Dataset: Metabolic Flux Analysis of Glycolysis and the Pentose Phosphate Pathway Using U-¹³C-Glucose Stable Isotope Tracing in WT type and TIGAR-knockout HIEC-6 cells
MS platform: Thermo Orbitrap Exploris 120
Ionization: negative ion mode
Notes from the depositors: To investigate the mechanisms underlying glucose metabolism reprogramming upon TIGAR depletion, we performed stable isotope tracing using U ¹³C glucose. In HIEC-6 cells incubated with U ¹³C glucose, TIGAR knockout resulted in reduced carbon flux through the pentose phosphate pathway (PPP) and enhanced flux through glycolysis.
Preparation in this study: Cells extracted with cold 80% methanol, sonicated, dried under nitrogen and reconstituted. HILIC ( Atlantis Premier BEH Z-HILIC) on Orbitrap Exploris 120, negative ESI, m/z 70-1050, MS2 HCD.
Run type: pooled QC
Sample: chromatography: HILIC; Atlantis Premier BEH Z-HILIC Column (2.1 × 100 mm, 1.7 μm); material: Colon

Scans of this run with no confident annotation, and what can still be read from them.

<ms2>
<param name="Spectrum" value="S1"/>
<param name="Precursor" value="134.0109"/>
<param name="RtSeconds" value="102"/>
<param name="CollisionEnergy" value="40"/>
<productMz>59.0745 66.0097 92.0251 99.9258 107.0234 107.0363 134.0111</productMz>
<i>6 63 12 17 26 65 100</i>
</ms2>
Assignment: No formula scored well. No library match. The spectrum may be mixed.

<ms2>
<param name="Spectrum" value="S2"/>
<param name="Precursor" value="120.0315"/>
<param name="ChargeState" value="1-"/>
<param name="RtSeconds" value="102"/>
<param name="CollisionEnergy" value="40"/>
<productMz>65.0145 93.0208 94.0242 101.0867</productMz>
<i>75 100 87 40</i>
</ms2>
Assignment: C4H2N5-; most likely C4H3N5 as [M-H]-. No structure assigned.
Assigned peaks: 65.0145: C3HN2-

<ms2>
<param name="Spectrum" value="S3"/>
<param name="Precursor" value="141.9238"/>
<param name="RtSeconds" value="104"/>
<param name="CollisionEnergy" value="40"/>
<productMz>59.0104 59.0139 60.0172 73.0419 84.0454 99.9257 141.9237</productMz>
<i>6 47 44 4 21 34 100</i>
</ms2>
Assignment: No formula scored well. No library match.

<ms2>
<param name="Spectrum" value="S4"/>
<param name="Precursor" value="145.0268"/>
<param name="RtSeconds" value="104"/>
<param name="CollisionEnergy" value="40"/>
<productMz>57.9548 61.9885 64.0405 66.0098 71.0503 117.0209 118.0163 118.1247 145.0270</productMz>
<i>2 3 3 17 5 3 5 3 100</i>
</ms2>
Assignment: Composition C5HN6-; not identified further.

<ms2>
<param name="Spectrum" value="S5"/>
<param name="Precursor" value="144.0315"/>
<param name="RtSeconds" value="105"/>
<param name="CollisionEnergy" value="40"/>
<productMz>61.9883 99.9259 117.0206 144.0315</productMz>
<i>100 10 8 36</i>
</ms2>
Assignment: Ion formula probably C6H2N5-. Much of the strong signal is not assigned to this ion. The spectrum may be mixed.

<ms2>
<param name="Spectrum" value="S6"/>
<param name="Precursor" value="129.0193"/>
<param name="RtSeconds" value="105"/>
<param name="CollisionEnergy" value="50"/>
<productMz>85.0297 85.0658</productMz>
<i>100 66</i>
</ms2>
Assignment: Composition C5H5O4-; not identified further. This scan alone may not settle the call. The spectrum may be mixed.
Assigned peaks: 85.0297: C4H5O2-

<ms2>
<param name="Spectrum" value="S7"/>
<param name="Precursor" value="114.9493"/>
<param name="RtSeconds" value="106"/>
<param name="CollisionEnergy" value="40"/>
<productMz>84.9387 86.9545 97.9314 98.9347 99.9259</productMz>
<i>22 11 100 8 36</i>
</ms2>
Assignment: Reads as inorganic or metal-containing ion. The spectrum may be mixed.

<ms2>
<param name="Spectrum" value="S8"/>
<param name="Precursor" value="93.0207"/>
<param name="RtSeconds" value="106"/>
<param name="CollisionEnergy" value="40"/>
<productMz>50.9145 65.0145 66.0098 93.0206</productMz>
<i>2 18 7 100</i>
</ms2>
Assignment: C3HN4-; most likely C3H2N4 as [M-H]-. No structure assigned.

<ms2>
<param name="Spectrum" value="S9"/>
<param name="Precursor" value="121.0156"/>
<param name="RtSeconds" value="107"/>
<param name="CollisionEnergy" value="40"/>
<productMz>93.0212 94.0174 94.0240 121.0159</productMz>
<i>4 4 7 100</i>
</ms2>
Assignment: Ion formula probably C4HN4O-. The spectrum may be mixed.

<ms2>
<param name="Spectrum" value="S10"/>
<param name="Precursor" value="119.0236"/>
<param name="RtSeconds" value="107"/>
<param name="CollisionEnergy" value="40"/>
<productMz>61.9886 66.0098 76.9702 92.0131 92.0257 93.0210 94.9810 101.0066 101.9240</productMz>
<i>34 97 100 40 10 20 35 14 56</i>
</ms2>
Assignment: Precursor loses HCN to 92.0131. No formula scored well. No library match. The spectrum may be mixed.

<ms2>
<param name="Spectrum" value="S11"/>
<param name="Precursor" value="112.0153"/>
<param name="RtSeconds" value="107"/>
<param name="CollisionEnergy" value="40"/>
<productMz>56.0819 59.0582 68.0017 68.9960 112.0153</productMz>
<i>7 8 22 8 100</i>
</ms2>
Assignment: Ion formula probably C3H2N3O2-. The spectrum may be mixed.

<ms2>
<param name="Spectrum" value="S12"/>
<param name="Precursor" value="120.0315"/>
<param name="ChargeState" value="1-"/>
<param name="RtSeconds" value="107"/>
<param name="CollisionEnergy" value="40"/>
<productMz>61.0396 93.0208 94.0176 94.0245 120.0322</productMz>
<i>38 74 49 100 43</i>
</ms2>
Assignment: C4H2N5-; most likely C4H3N5 as [M-H]-. No structure assigned. Much of the strong signal is not assigned to this ion.

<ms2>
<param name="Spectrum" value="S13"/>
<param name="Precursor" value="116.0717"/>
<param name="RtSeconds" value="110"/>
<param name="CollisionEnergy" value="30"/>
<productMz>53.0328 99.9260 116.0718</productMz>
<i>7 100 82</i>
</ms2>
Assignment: Composition C5H10NO2-; not identified further. This scan alone may not settle the call.

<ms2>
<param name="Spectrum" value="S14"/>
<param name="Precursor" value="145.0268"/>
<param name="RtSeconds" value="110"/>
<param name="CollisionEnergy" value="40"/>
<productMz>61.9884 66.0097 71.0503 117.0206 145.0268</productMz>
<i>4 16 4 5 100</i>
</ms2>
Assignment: Composition C5HN6-; not identified further. This scan alone may not settle the call.

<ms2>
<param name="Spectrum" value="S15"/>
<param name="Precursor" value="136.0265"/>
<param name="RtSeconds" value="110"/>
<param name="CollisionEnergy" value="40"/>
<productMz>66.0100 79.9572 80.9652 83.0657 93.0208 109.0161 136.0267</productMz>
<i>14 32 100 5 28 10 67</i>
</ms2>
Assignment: Composition C4H2N5O-; not identified further. This scan alone may not settle the call. The spectrum may be mixed.

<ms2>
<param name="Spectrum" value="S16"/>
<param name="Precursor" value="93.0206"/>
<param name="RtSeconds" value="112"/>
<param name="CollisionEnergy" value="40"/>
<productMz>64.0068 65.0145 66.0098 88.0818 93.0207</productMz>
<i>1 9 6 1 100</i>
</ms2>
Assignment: C3HN4-; most likely C3H2N4 as [M-H]-. No structure assigned.

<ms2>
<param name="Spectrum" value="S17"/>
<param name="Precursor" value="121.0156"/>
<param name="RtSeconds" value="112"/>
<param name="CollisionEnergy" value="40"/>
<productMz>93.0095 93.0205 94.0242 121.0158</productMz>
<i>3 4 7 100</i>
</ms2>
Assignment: Ion formula probably C4HN4O-. The spectrum may be mixed.

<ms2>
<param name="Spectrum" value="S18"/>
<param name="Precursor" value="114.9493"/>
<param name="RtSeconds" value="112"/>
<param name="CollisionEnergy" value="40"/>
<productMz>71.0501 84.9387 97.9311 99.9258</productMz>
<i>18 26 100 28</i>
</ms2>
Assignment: Reads as inorganic or metal-containing ion. The spectrum may be mixed.

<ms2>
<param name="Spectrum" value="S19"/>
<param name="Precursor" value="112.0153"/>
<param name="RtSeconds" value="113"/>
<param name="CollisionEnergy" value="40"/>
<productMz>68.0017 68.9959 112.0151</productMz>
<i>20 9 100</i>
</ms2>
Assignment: C3H2N3O2-; most likely C3H3N3O2 as [M-H]-. No structure assigned. The spectrum may be mixed.
Assigned peaks: 68.0017: C2N2O-• | 112.0151: C3H2N3O2- precursor
